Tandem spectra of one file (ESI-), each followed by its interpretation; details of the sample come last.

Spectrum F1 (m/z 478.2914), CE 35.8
mz 168.0419 intensity 4, mz 224.0675 intensity 7 <C7H15NO5P->, mz 255.2321 intensity 100 <C16H31O2->, mz 256.2350 intensity 19
Call: Tentatively the lipid LPE 18:1 (C23H46NO7P, [M-H]-). Confidence 0.50. It comes off at 553 s.

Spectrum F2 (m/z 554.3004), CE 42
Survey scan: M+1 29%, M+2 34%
mz 152.9939 intensity 4, mz 224.0653 intensity 8, mz 279.2303 intensity 100 <C18H31O2->, mz 280.2333 intensity 27
Call: Tentatively the lipid LPC 18:2 (C26H50NO7P, [M+Cl]-). A better scan would help confirm this. Confidence 0.66. It comes off at 496 s.

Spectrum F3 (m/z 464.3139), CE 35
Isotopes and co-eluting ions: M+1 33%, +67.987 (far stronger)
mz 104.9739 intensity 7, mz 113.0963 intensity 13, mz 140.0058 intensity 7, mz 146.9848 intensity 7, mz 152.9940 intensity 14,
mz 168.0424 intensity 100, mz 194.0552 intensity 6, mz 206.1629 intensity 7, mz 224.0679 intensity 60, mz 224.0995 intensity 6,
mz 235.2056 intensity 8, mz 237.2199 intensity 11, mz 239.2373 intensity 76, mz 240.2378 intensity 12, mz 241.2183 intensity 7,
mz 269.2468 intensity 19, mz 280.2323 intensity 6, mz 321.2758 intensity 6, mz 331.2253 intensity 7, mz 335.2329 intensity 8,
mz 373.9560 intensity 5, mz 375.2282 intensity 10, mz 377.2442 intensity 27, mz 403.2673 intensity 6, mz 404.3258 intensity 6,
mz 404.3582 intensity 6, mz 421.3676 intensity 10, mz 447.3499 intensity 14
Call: Tentative formulas, best first: C23H47NO6P- (score 0.25, explains 78%). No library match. It comes off at 546 s.

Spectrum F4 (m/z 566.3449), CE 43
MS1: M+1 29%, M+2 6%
mz 152.9930 intensity 6, mz 162.9931 intensity 4, mz 168.0410 intensity 6 <C4H11NO4P->, mz 224.0639 intensity 6, mz 281.2466 intensity 100 <C18H33O2->,
mz 282.2475 intensity 22, mz 402.9749 intensity 3
Call: Tentatively the lipid LPC 18:1 (C26H52NO7P, [M+HCOO]-). Confidence 0.51. It comes off at 538 s.

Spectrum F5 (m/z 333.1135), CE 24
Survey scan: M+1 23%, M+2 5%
mz 112.9585 intensity 5, mz 112.9750 intensity 4, mz 135.0807 intensity 5 <C9H11O- (C9H10O3S lost)>, mz 143.0472 intensity 4, mz 145.0511 intensity 10,
mz 145.0637 intensity 19, mz 154.9838 intensity 5, mz 171.0835 intensity 4 <C9H15OS- (C9H6O3 lost)>, mz 173.0152 intensity 5, mz 179.0299 intensity 6,
mz 181.1231 intensity 5, mz 187.0673 intensity 6, mz 190.9631 intensity 7, mz 204.9877 intensity 6, mz 210.9987 intensity 5,
mz 216.9880 intensity 7, mz 228.9890 intensity 4, mz 230.9900 intensity 5, mz 238.1302 intensity 6, mz 253.1567 intensity 81 <C18H21O- (SO3 lost)>,
mz 254.1364 intensity 5, mz 254.1620 intensity 23, mz 266.9801 intensity 13, mz 274.9879 intensity 5, mz 292.9839 intensity 5,
mz 314.9934 intensity 5, mz 316.9804 intensity 6, mz 333.1132 intensity 100 <precursor>
Call: Best ion formula, uncertain: C18H21O4S-. Confidence 0.81. It comes off at 498 s.

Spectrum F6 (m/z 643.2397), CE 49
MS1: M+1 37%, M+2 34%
mz 114.0258 intensity 72, mz 114.9250 intensity 100, mz 117.0546 intensity 36 <C5H9O3->, mz 132.8858 intensity 72, mz 136.0391 intensity 38 <C7H6NO2->,
mz 137.0806 intensity 67 <C5H13O4->, mz 143.0313 intensity 37, mz 148.9838 intensity 34, mz 152.0167 intensity 82, mz 160.8405 intensity 43,
mz 160.9991 intensity 55 <C6H6ClO3->, mz 167.0538 intensity 56 <C5H11O6->, mz 167.0718 intensity 42 <C12H9N-•>, mz 228.9776 intensity 36 <C8H4ClNO5-•>, mz 231.0213 intensity 40,
mz 252.9584 intensity 46, mz 271.0363 intensity 56, mz 272.9900 intensity 68 <C9H6ClN2O6->, mz 276.9904 intensity 49, mz 321.0287 intensity 48,
mz 354.2706 intensity 45, mz 364.9755 intensity 35, mz 368.1547 intensity 40 <C17H24N2O7-•>, mz 372.9871 intensity 61, mz 379.0089 intensity 40 <C16H10ClNO8-•>,
mz 525.2428 intensity 39 <C30H37O8- (C3H3ClN2O lost)>, mz 545.0323 intensity 48, mz 585.1960 intensity 47 <C30H34ClN2O8- (C3H6O lost)>
Call: Best ion formula, uncertain: C33H40ClN2O9-. Another ion of the same compound would help confirm this. Confidence 0.57. It comes off at 414 s.

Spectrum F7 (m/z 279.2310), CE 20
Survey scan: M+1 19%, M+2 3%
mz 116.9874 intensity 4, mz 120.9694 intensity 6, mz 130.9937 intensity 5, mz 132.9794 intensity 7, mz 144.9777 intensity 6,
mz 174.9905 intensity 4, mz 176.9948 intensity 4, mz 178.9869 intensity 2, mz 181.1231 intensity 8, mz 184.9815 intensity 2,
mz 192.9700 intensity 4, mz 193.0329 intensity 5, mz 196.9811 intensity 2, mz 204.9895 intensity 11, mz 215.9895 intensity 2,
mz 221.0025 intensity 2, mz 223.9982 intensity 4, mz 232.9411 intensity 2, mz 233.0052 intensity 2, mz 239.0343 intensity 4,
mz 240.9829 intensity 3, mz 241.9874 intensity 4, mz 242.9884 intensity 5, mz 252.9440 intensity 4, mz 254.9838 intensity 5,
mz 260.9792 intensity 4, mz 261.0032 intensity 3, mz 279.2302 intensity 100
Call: Best ion formula, uncertain: C18H31O2-. It comes off at 511 s.

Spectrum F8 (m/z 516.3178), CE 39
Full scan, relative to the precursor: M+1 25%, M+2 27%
mz 152.9975 intensity 11, mz 168.0094 intensity 6, mz 168.0419 intensity 100, mz 169.0433 intensity 4, mz 224.0680 intensity 40,
mz 225.0700 intensity 9, mz 239.2381 intensity 19, mz 240.2417 intensity 3, mz 241.2152 intensity 10 <C15H29O2->, mz 271.9835 intensity 4,
mz 377.2459 intensity 37 <C23H36ClNO-•>, mz 378.2497 intensity 14, mz 379.2492 intensity 4, mz 395.2551 intensity 5, mz 464.3111 intensity 9,
mz 466.3270 intensity 72, mz 467.2771 intensity 3, mz 467.3309 intensity 18
Call: Tentatively the lipid LPC O-16:0 (C24H52NO6P, [M+Cl]-). Confidence 0.59. It comes off at 556 s.

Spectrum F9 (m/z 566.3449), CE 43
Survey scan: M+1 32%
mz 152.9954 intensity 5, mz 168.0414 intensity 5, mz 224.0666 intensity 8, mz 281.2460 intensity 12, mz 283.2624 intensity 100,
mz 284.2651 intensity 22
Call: Tentative formulas, best first: C27H53NO9P- (score 0.40, explains 75%). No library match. It comes off at 570 s.

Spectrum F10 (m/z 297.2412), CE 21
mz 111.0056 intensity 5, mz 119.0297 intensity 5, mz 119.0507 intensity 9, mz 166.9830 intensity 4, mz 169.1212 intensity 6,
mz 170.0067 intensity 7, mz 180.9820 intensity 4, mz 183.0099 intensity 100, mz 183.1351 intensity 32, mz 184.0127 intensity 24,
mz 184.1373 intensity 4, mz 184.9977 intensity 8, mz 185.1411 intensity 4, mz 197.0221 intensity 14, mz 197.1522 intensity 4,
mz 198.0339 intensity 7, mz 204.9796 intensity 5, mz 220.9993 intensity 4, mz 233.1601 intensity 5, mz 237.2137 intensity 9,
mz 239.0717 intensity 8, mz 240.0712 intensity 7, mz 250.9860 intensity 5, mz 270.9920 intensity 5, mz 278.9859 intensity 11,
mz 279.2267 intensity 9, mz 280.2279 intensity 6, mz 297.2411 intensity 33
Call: Composition C18H33O3-; not identified further. The spectrum may be mixed. It comes off at 489 s.

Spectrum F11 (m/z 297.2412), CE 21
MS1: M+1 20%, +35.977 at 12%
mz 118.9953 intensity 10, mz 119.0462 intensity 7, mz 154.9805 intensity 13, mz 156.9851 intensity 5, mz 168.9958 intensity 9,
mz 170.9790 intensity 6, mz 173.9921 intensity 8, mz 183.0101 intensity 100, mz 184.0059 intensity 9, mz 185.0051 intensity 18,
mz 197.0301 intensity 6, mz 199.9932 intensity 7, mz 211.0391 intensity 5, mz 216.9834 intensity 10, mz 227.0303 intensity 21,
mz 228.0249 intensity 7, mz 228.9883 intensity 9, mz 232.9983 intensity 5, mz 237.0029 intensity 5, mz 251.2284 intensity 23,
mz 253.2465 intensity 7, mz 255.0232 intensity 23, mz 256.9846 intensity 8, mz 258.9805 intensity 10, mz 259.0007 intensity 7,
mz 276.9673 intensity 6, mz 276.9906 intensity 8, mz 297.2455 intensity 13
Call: Best ion formula, uncertain: C18H33O3-. It comes off at 523 s.

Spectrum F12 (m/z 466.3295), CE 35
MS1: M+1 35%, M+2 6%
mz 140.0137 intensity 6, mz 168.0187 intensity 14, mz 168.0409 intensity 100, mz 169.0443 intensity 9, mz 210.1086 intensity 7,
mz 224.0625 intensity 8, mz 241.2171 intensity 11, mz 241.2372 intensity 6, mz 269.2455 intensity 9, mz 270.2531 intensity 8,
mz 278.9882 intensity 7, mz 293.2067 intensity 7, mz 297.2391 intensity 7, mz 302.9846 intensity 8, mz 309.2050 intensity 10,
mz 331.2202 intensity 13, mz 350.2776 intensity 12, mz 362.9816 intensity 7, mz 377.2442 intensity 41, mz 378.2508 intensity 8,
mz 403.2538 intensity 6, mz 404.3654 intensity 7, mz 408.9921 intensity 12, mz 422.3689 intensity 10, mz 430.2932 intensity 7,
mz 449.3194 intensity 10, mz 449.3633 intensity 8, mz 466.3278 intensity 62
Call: Tentative formulas, best first: C23H49NO6P- (score 0.14, explains 49%). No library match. It comes off at 557 s.

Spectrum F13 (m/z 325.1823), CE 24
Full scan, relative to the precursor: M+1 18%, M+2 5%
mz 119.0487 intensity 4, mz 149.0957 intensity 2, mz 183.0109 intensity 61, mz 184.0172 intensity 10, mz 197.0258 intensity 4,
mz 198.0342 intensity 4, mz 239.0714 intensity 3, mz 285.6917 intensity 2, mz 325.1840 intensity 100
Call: Tentative formulas, best first: C18H29O3S- (score 0.50, explains 51%). The first would be C18H30O3S as [M-H]-. Assuming C18H29O3S-: fragment formulas: 239.0714 C12H15O3S-, 197.0258 C9H9O3S-, 183.0109 C8H7O3S-, 149.0957 C10H13O-, 119.0487 C8H7O-. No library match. It comes off at 555 s.

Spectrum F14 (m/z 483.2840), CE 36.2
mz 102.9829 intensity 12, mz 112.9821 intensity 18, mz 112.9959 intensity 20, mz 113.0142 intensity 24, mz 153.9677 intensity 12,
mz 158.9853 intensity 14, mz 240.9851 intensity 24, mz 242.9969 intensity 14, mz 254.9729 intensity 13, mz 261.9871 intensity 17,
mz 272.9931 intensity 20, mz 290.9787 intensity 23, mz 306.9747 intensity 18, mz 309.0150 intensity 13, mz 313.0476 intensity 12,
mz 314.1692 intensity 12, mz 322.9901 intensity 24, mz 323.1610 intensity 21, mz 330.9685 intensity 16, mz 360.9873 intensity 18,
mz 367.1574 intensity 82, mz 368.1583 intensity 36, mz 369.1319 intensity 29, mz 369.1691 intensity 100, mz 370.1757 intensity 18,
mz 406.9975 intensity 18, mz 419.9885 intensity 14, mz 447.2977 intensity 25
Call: Best ion formula, uncertain: C28H39N2O5-. Much of the strong signal is not assigned to this ion. It comes off at 421 s.

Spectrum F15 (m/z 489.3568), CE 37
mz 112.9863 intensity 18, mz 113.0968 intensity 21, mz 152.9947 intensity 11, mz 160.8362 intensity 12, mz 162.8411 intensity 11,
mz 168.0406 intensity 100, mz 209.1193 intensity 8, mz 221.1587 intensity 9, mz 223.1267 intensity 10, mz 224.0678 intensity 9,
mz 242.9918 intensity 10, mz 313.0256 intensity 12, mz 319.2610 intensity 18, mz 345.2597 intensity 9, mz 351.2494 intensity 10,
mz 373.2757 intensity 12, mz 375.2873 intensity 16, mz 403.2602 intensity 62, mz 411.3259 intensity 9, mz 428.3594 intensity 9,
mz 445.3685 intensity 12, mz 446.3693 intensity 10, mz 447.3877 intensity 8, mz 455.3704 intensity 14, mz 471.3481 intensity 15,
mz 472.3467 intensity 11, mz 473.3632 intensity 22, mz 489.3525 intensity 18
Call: Best ion formula, uncertain: C30H49O5-. It comes off at 571 s.

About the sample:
Organism: Homo sapiens
Instrument: Agilent 6550 QTOF
Material: follicular fluid
Method: RPLC negative mode
Sample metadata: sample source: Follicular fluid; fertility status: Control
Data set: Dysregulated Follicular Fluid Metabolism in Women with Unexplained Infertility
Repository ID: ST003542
